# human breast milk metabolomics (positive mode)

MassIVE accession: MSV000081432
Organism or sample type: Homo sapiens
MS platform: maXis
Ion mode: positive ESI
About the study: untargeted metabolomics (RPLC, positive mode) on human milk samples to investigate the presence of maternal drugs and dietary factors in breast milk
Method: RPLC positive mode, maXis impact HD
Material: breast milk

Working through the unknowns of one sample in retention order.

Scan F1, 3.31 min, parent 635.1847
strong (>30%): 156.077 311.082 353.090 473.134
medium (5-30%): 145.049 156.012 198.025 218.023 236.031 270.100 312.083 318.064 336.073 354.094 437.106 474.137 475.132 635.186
[M+H]+ of C24H34N4O14S; probably COc1cc(NS(=O)(=O)c2ccc(NC3OC(CO)C(OC4OC(CO)C(O)C(O)C4O)C(O)C3O)cc2)nc(OC)n1 or a near isomer.
Peak formulas, by exact mass: 635.186 precursor; 473.134 C18H25N4O9S+; 311.082 C12H15N4O4S+; 236.031 C9H6N3O5+; 198.025 C4H8NO8+; 156.077 C6H10N3O2+; 156.012 C6H6NO2S+
Structure candidates for C24H34N4O14S [M+H]+, most likely first: COc1cc(NS(=O)(=O)c2ccc(NC3OC(CO)C(OC4OC(CO)C(O)C(O)C4O)C(O)C3O)cc2)nc(OC)n1: 0.72; something else: 0.28

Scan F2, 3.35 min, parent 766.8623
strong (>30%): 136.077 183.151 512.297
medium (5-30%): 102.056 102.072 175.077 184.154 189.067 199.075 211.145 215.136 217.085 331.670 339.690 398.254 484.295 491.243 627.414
By mass alone: 102.056 C4H8NO2+. Formula: undetermined. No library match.

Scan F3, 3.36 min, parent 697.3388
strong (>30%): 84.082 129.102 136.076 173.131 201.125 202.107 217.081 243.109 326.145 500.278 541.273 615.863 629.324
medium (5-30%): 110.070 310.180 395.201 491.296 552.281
By mass alone: 84.082 C5H10N+. Commonly read as 84.082 (lysine or pipecolate immonium), though other structures fit. Formula: undetermined. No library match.

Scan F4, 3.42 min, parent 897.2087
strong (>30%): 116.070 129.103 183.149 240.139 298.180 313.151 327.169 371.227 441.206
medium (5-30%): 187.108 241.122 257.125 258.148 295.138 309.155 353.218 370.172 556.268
By mass alone: 116.070 C5H10NO2+. Formula: undetermined. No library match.

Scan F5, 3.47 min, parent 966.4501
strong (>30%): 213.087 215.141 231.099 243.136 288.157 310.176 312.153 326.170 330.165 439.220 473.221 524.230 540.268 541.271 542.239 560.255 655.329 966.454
Formula: undetermined. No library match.

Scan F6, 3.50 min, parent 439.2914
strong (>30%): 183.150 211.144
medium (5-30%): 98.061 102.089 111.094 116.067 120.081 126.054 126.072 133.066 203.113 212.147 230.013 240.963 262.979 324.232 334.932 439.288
Likely formula C22H38N4O5 ([M+H]+, ion C22H39N4O5+). A better scan would help confirm this.
Peak formulas, by exact mass: 439.288 precursor; 211.144 C11H19N2O2+; 203.113 C7H15N4O3+; 183.150 C10H19N2O+; 133.066 C9H9O+; 126.054 C6H8NO2+; 120.081 C8H10N+; 111.094 C6H11N2+; 98.061 C5H8NO+

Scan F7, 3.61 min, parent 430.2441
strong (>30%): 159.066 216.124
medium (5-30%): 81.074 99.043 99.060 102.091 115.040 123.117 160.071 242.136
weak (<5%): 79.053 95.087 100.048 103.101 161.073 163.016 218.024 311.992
[M+H]+ of C21H35NO8, probably COC(=O)CCC(=O)OCCN1C(C)(C)CC(OC(=O)CCC(=O)OC)CC1(C)C.
Peak formulas, by exact mass: 216.124 C10H18NO4+; 159.066 C7H11O4+; 123.117 C9H15+; 115.040 C5H7O3+; 102.091 C5H12NO+; 99.043 C5H7O2+; 95.087 C7H11+; 79.053 C6H7+
Structure candidates for C21H35NO8 [M+H]+, most likely first: COC(=O)CCC(=O)OCCN1C(C)(C)CC(OC(=O)CCC(=O)OC)CC1(C)C: 0.74; something else: 0.26

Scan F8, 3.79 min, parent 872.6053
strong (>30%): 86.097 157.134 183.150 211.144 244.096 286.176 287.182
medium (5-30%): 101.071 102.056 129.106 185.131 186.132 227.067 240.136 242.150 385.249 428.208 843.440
By mass alone: 102.056 C4H8NO2+, 101.071 C4H9N2O+, 86.097 C5H12N+. Commonly read as 86.097 (leucine or isoleucine immonium), though other structures fit. Formula: undetermined. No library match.

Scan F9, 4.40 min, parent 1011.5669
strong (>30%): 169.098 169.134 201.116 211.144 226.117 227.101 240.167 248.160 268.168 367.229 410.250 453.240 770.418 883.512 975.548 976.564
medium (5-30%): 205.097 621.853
Precursor loses 2 H2O to 975.548. Formula: undetermined. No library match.

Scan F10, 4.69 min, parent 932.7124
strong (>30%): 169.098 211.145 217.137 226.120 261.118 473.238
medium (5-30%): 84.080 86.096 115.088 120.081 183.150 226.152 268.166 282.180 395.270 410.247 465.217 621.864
By mass alone: 115.088 C5H11N2O+, 86.096 C5H12N+, 84.080 C5H10N+. Commonly read as 86.096 (leucine or isoleucine immonium), 84.080 (lysine or pipecolate immonium), though other structures fit. Formula: undetermined. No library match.

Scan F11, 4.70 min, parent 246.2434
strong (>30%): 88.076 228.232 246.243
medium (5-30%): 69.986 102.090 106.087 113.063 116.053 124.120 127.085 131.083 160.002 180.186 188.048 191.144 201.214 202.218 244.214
Likely formula C14H31NO2 ([M+H]+, ion C14H32NO2+).

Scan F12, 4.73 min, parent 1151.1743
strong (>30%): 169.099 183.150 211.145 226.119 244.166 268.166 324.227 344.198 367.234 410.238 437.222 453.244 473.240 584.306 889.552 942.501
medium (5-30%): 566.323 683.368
Formula: undetermined. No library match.

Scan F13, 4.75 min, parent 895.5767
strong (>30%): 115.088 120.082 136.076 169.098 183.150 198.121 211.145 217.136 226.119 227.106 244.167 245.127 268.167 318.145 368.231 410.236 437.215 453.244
By mass alone: 115.088 C5H11N2O+. Formula: undetermined. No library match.

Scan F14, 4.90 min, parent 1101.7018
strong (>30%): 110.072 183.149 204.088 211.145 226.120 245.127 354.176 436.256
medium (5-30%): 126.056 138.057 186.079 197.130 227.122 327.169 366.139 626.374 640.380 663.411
Formula: undetermined. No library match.

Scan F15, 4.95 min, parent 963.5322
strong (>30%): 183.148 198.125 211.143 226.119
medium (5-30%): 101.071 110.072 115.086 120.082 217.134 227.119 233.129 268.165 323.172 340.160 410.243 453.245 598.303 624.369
By mass alone: 120.082 C8H10N+, 115.086 C5H11N2O+, 101.071 C4H9N2O+. Commonly read as 120.082 (phenylalanine immonium), though other structures fit. Formula: undetermined. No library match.
